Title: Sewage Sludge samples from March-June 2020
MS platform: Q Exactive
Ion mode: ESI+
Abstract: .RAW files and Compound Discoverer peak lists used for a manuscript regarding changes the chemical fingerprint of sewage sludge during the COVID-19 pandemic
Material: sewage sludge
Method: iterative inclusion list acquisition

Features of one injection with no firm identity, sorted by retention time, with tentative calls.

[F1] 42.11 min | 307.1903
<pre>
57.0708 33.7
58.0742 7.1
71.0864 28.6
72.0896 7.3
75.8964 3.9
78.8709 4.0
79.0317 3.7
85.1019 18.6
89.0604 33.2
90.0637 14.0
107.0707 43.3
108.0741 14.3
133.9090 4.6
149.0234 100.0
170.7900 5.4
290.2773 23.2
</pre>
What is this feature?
[M+H]+ of C18H26O4; a weak lead is 2-O-(3-methylbutyl) 1-O-pentyl benzene-1,2-dicarboxylate, CCCCCOC(=O)c1ccccc1C(=O)OCCC(C)C or something close to it. Likely class: Benzene and substituted derivatives. Estimated probability 0.51.
Fragment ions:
  57.0708 C4H9+
  71.0864 C5H11+
  85.1019 C6H13+
  107.0707 C4H11O3+
  149.0234 C8H5O3+

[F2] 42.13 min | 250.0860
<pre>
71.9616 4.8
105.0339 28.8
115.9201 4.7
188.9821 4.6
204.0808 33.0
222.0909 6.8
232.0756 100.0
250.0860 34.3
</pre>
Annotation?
[M+H]+ of C16H11NO2; best candidate, uncertain: 2-Cyano-3,3-diphenylacrylic acid, N#CC(C(=O)O)=C(c1ccccc1)c1ccccc1.

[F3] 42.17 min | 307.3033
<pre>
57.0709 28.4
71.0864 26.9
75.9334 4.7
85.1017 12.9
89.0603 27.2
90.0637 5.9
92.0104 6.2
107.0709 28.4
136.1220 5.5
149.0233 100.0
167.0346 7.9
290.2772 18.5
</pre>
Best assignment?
Likely formula C17H36O3 ([M+NH4]+, ion C17H40NO3+). The selected precursor is its M+1 isotope peak. Estimated probability 0.91.

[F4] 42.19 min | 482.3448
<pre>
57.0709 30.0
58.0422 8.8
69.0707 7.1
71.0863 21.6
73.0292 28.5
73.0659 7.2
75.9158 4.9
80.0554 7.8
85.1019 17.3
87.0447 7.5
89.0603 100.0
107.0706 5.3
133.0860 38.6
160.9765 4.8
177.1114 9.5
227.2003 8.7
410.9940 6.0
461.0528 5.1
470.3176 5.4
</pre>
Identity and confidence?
Low-mass fragments fit 133.0860 C6H13O3+, 107.0706 C4H11O3+, 89.0603 C4H9O2+, 87.0447 C4H7O2+, 85.1019 C6H13+, 73.0292 C3H5O2+.

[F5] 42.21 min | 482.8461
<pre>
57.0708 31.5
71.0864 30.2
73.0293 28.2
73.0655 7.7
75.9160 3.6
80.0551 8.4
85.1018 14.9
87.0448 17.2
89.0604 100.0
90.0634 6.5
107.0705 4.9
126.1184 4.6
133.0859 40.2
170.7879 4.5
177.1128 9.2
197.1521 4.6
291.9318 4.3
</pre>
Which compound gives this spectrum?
Low-mass fragments fit 89.0604 C4H9O2+, 87.0448 C4H7O2+, 85.1018 C6H13+, 73.0655 C4H9O+.

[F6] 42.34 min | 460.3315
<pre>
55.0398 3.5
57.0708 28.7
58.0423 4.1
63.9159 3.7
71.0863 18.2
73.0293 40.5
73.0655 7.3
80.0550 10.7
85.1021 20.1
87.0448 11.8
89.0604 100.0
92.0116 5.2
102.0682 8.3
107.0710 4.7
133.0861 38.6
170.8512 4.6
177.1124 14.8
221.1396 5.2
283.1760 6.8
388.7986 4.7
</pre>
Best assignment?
Low-mass fragments fit 133.0861 C6H13O3+, 89.0604 C4H9O2+, 87.0448 C4H7O2+, 73.0655 C4H9O+, 71.0863 C5H11+.

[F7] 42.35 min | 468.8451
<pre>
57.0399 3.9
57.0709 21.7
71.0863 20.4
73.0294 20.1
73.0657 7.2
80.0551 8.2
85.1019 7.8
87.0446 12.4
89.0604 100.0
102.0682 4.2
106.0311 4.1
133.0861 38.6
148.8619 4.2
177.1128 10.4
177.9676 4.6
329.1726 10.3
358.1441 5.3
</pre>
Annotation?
Low-mass fragments fit 133.0861 C6H13O3+, 89.0604 C4H9O2+, 87.0446 C4H7O2+, 85.1019 C6H13+.

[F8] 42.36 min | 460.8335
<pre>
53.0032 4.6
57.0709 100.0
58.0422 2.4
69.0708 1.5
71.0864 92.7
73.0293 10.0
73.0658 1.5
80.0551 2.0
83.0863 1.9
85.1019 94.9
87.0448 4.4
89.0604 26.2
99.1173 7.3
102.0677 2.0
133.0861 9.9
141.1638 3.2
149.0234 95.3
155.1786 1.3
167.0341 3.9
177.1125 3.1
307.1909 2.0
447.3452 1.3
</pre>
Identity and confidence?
Low-mass fragments fit 133.0861 C6H13O3+, 99.1173 C7H15+, 89.0604 C4H9O2+, 85.1019 C6H13+.

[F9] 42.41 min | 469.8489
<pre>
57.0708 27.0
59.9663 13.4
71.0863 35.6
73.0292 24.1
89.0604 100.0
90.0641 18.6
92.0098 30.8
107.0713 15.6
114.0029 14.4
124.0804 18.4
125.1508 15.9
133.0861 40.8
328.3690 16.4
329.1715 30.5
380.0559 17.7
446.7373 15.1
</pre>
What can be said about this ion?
Low-mass fragments fit 133.0861 C6H13O3+, 89.0604 C4H9O2+, 73.0292 C3H5O2+, 71.0863 C5H11+.

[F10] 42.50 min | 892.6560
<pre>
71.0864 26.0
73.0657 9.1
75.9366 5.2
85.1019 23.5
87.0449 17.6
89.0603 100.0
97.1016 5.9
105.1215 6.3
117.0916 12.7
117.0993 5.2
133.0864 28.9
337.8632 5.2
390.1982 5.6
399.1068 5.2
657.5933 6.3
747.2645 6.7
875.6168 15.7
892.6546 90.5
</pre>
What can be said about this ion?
Low-mass fragments fit 133.0864 C6H13O3+, 117.0916 C6H13O2+, 97.1016 C7H13+, 89.0603 C4H9O2+, 87.0449 C4H7O2+, 85.1019 C6H13+.

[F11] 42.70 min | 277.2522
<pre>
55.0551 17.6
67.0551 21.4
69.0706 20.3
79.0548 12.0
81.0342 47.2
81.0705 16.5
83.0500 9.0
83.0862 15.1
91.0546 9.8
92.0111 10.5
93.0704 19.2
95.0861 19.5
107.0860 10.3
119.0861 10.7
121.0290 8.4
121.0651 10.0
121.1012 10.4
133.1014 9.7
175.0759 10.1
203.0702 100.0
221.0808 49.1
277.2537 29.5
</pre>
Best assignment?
Low-mass fragments fit 133.1014 C10H13+, 121.1012 C9H13+, 121.0651 C8H9O+, 119.0861 C9H11+, 107.0860 C8H11+, 95.0861 C7H11+, 93.0704 C7H9+, 91.0546 C7H7+, 83.0862 C6H11+, 83.0500 C5H7O+, 81.0705 C6H9+, 81.0342 C5H5O+, 79.0548 C6H7+, 69.0706 C5H9+.

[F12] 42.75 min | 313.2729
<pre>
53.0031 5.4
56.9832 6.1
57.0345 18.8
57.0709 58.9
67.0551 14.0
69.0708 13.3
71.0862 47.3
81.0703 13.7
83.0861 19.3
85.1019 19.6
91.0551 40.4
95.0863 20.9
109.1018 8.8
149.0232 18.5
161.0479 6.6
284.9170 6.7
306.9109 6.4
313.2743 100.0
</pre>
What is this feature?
Likely the lipid MG 16:0 (C19H38O4, [M+H-H2O]+). Estimated probability 0.80.
Fragment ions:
  53.0031 C3HO+
  57.0345 C3H5O+
  57.0709 C4H9+
  67.0551 C5H7+
  69.0708 C5H9+
  71.0862 C5H11+
  81.0703 C6H9+
  83.0861 C6H11+
  85.1019 C6H13+
  91.0551 C7H7+
  95.0863 C7H11+
  109.1018 C8H13+
  313.2743 C19H37O3+ (precursor)

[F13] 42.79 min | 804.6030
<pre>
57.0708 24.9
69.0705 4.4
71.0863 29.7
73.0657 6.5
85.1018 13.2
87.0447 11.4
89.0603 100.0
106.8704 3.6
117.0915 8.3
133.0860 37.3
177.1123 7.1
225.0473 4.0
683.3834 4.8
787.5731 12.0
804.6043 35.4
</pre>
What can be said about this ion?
[M+NH4]+ of C40H82O14; a weak lead is CCCCCCCCCCCCCCOCCOCCOCCOCCOCCOCCOCCOCCOCCOCCOCCOCCOCCO or something close to it. Likely class: Organooxygen compounds. Estimated probability 0.51.
Fragment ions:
  57.0708 C4H9+
  69.0705 C5H9+
  71.0863 C5H11+
  73.0657 C4H9O+
  85.1018 C6H13+
  87.0447 C4H7O2+
  89.0603 C4H9O2+
  117.0915 C6H13O2+
  133.0860 C6H13O3+
  177.1123 C8H17O4+
  804.6043 C40H86NO14+ (precursor)
Possible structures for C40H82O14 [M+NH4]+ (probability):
  51% CCCCCCCCCCCCCCOCCOCCOCCOCCOCCOCCOCCOCCOCCOCCOCCOCCOCCO
  49% something else

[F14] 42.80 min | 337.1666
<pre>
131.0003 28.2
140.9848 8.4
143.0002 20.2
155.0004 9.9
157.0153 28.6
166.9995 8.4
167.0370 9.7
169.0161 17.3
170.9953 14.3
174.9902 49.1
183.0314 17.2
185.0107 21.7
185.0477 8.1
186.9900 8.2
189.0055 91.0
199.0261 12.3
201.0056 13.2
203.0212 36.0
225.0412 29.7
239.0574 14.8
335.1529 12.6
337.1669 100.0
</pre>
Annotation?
Reads as metal adduct ion. Estimated probability 0.88.

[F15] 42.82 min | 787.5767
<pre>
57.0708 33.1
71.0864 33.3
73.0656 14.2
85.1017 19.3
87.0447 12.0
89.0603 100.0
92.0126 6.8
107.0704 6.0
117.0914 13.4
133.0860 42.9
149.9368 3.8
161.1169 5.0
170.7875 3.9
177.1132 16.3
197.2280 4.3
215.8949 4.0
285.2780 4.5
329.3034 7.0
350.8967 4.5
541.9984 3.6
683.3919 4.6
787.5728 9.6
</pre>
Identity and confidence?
[M+H]+ of C40H82O14; a weak lead is CCCCCCCCCCCCCCOCCOCCOCCOCCOCCOCCOCCOCCOCCOCCOCCOCCOCCO or something close to it. Estimated probability 0.52.
Fragment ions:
  57.0708 C4H9+
  71.0864 C5H11+
  73.0656 C4H9O+
  85.1017 C6H13+
  87.0447 C4H7O2+
  89.0603 C4H9O2+
  107.0704 C4H11O3+
  117.0914 C6H13O2+
  133.0860 C6H13O3+
  161.1169 C8H17O3+
  177.1132 C8H17O4+
  197.2280 C14H29+
  787.5728 C40H83O14+ (precursor)
Possible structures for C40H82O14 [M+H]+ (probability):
  41% CCCCCCCCCCCCCCOCCOCCOCCOCCOCCOCCOCCOCCOCCOCCOCCOCCOCCO
  59% something else

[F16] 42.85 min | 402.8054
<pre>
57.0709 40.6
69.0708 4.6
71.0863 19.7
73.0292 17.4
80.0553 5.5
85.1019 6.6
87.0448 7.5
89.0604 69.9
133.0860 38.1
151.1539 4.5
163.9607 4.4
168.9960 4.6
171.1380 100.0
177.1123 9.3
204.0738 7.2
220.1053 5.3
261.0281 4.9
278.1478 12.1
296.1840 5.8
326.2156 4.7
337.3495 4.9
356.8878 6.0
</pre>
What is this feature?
Low-mass fragments fit 133.0860 C6H13O3+, 89.0604 C4H9O2+, 87.0448 C4H7O2+, 85.1019 C6H13+, 71.0863 C5H11+.

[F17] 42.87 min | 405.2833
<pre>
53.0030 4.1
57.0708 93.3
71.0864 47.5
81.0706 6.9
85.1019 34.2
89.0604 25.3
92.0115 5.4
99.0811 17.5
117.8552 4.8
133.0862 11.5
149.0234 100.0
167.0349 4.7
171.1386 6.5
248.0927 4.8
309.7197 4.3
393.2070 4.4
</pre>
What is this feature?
Low-mass fragments fit 171.1386 C10H19O2+, 149.0234 C8H5O3+, 133.0862 C6H13O3+, 99.0811 C6H11O+, 89.0604 C4H9O2+, 85.1019 C6H13+, 81.0706 C6H9+.

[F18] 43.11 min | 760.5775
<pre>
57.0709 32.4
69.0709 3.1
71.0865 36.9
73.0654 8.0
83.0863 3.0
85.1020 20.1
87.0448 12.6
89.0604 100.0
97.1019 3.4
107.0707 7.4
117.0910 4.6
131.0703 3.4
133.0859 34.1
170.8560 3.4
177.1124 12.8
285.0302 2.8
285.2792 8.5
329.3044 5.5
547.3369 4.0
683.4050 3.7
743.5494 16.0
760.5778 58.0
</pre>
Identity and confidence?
[M+NH4]+ of C38H78O13; a weak lead is CCCCCCCCCCCCCCOCCOCCOCCOCCOCCOCCOCCOCCOCCOCCOCCOCCO or something close to it. Likely class: Organooxygen compounds. Estimated probability 0.52.
Fragment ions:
  57.0709 C4H9+
  71.0865 C5H11+
  73.0654 C4H9O+
  85.1020 C6H13+
  87.0448 C4H7O2+
  89.0604 C4H9O2+
  107.0707 C4H11O3+
  117.0910 C6H13O2+
  133.0859 C6H13O3+
  177.1124 C8H17O4+
  285.2792 C18H37O2+
  760.5778 C38H82NO13+ (precursor)
Possible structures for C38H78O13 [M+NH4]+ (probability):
  52% CCCCCCCCCCCCCCOCCOCCOCCOCCOCCOCCOCCOCCOCCOCCOCCOCCO
  48% something else

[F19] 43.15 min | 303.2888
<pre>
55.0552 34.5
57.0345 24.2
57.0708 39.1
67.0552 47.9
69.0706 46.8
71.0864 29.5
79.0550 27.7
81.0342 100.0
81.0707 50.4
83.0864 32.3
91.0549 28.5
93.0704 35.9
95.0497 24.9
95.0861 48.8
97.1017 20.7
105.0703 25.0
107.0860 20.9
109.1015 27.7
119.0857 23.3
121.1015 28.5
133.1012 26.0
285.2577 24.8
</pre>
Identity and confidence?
Formula candidates: C18H39O3+ (66% of fragment height). Low-mass fragments fit 97.1017 C7H13+, 95.0861 C7H11+, 95.0497 C6H7O+, 93.0704 C7H9+, 91.0549 C7H7+, 81.0707 C6H9+, 81.0342 C5H5O+, 79.0550 C6H7+, 69.0706 C5H9+.

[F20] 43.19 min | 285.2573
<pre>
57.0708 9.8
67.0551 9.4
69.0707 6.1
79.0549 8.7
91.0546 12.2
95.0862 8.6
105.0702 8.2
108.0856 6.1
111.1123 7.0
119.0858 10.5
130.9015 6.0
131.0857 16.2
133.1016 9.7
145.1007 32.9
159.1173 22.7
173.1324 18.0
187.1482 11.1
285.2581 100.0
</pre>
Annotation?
Ion formula C21H33+; adduct and structure open. Estimated probability 0.99.
Fragment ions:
  57.0708 C4H9+
  67.0551 C5H7+
  69.0707 C5H9+
  79.0549 C6H7+
  91.0546 C7H7+
  95.0862 C7H11+
  105.0702 C8H9+
  119.0858 C9H11+
  131.0857 C10H11+
  133.1016 C10H13+
  159.1173 C12H15+
  173.1324 C13H17+
  187.1482 C14H19+ (C7H14 lost)
  285.2581 C21H33+ (precursor)

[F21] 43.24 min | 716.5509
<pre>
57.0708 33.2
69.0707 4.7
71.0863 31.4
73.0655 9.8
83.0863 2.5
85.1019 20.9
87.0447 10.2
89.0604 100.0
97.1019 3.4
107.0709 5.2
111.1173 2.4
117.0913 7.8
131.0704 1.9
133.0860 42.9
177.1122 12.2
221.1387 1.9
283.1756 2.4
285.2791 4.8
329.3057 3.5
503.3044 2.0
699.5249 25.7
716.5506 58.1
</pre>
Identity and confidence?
[M+NH4]+ of C36H74O12; a weak lead is CCCCCCCCCCCCCCOCCOCCOCCOCCOCCOCCOCCOCCOCCOCCOCCO or something close to it. Likely class: Organooxygen compounds. Estimated probability 0.56.
Fragment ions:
  57.0708 C4H9+
  69.0707 C5H9+
  71.0863 C5H11+
  73.0655 C4H9O+
  85.1019 C6H13+
  87.0447 C4H7O2+
  89.0604 C4H9O2+
  107.0709 C4H11O3+
  117.0913 C6H13O2+
  133.0860 C6H13O3+
  177.1122 C8H17O4+
  285.2791 C18H37O2+
  716.5506 C36H78NO12+ (precursor)
Possible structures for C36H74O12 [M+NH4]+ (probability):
  56% CCCCCCCCCCCCCCOCCOCCOCCOCCOCCOCCOCCOCCOCCOCCOCCO
  44% something else

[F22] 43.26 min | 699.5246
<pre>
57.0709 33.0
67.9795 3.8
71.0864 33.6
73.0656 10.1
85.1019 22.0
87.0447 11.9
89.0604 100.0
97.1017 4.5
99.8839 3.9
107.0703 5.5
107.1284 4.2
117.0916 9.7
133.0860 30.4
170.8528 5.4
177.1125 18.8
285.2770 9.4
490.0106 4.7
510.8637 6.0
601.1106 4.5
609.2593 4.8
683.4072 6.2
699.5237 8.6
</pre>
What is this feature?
[M+H]+ of C36H74O12; a weak lead is CCCCCCCCCCCCCCOCCOCCOCCOCCOCCOCCOCCOCCOCCOCCOCCO or something close to it. Likely class: Organooxygen compounds. Estimated probability 0.53.
Fragment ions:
  57.0709 C4H9+
  71.0864 C5H11+
  73.0656 C4H9O+
  85.1019 C6H13+
  87.0447 C4H7O2+
  89.0604 C4H9O2+
  97.1017 C7H13+
  107.0703 C4H11O3+
  117.0916 C6H13O2+
  133.0860 C6H13O3+
  177.1125 C8H17O4+
  699.5237 C36H75O12+ (precursor)
Possible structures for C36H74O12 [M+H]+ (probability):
  53% CCCCCCCCCCCCCCOCCOCCOCCOCCOCCOCCOCCOCCOCCOCCOCCO
  4% CCCCCCCCCCCCOCCCCOCCOCCOCCOCCOCCOCCOCCOCCOCCOCCO
  43% something else
